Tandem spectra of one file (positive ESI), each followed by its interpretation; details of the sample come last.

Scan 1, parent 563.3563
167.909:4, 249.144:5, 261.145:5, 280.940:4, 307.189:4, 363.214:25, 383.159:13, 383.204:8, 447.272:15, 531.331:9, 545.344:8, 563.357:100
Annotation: Ion formula probably C30H52NaO8+. It comes off at 173 s.
Peak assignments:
  563.357 C30H52NaO8+ precursor
  545.344 C30H50NaO7+ (loss of H2O)
  531.331 C29H48NaO7+ (loss of CH4O)
  447.272 C24H40NaO6+
  383.204 C18H32NaO7+
  363.214 C19H32NaO5+
  307.189 C16H28NaO4+

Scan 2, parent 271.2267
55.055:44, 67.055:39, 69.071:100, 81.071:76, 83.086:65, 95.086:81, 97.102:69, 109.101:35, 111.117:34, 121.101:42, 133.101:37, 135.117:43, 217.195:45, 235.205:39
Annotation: The ion is C16H31O3+. It comes off at 181 s.
Peak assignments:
  235.205 C16H27O+ (loss of 2 H2O)
  217.195 C16H25+ (loss of 3 H2O)
  135.117 C10H15+
  133.101 C10H13+
  121.101 C9H13+
  111.117 C8H15+
  109.101 C8H13+
  97.102 C7H13+
  95.086 C7H11+
  83.086 C6H11+
  81.071 C6H9+
  69.071 C5H9+
  67.055 C5H7+
  55.055 C4H7+

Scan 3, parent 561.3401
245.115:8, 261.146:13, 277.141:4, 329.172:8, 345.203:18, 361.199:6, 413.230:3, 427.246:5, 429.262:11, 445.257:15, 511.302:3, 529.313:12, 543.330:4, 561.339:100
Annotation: Ion formula probably C30H50NaO8+. It comes off at 182 s.
Peak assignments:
  561.339 C30H50NaO8+ precursor
  543.330 C30H48NaO7+ (loss of H2O)
  529.313 C29H46NaO7+ (loss of CH4O)
  445.257 C24H38NaO6+
  429.262 C24H38NaO5+
  427.246 C24H36NaO5+
  413.230 C23H34NaO5+
  361.199 C19H30NaO5+
  345.203 C19H30NaO4+
  329.172 C18H26NaO4+
  277.141 C14H22NaO4+
  261.146 C14H22NaO3+
  245.115 C13H18NaO3+

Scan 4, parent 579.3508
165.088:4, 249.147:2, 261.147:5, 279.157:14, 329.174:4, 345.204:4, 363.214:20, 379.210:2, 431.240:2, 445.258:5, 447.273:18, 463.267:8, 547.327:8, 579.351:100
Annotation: Ion formula probably C30H52NaO9+. This ion alone may not settle the call. It comes off at 183 s.
Peak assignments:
  579.351 C30H52NaO9+ precursor
  547.327 C29H48NaO8+ (loss of CH4O)
  463.267 C24H40NaO7+
  447.273 C24H40NaO6+
  445.258 C24H38NaO6+
  431.240 C23H36NaO6+
  379.210 C19H32NaO6+
  363.214 C19H32NaO5+
  345.204 C19H30NaO4+
  329.174 C18H26NaO4+
  279.157 C14H24NaO4+
  261.147 C14H22NaO3+
  249.147 C13H22NaO3+

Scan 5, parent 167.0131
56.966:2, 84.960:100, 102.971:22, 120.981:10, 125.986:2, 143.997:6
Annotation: Reads as inorganic or metal-containing ion. It comes off at 191 s.

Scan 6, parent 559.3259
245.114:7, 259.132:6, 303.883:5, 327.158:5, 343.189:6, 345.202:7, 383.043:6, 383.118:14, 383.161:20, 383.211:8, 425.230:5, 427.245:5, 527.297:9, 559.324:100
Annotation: Ion formula probably C30H48NaO8+. This ion alone may not settle the call. It comes off at 199 s.

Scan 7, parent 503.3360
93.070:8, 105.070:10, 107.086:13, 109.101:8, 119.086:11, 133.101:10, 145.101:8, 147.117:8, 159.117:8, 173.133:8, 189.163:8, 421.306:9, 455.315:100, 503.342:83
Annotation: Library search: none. Tentative formulas, best first: C30H47O6+ (83% of fragment height); C28H48NaO6+ (96% of fragment height). If C30H47O6+: peaks explained: 455.315 C29H43O4+, 189.163 C14H21+, 173.133 C13H17+, 159.117 C12H15+, 147.117 C11H15+, 145.101 C11H13+, 133.101 C10H13+, 119.086 C9H11+, 109.101 C8H13+, 107.086 C8H11+, 105.070 C8H9+, 93.070 C7H9+. It comes off at 205 s.

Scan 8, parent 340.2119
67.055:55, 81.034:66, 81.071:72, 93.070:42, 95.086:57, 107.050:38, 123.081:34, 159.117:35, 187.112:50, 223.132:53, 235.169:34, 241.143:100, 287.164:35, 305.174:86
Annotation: C18H30NO5+; most likely C18H26O5 as [M+NH4]+. No structure assigned. It comes off at 216 s.
Peak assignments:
  305.174 C18H25O4+ (loss of H2O + NH3)
  287.164 C18H23O3+ (loss of 2 H2O + NH3)
  241.143 C13H21O4+ (loss of C5H9NO)
  235.169 C15H23O2+
  223.132 C13H19O3+
  187.112 C13H15O+
  159.117 C12H15+
  123.081 C8H11O+
  107.050 C7H7O+
  95.086 C7H11+
  93.070 C7H9+
  81.071 C6H9+
  81.034 C5H5O+
  67.055 C5H7+

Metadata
Source: Balakata baccata
MS platform: Q Exactive
Study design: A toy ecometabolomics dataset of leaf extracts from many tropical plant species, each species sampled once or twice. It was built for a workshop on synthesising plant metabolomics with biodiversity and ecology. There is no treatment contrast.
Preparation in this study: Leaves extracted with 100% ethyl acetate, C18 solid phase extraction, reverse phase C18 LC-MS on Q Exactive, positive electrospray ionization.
Extract: ethyl acetate (100%)
Method: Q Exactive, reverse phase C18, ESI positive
Material: leaves
Title: sdiv ecometabolomics toydataset
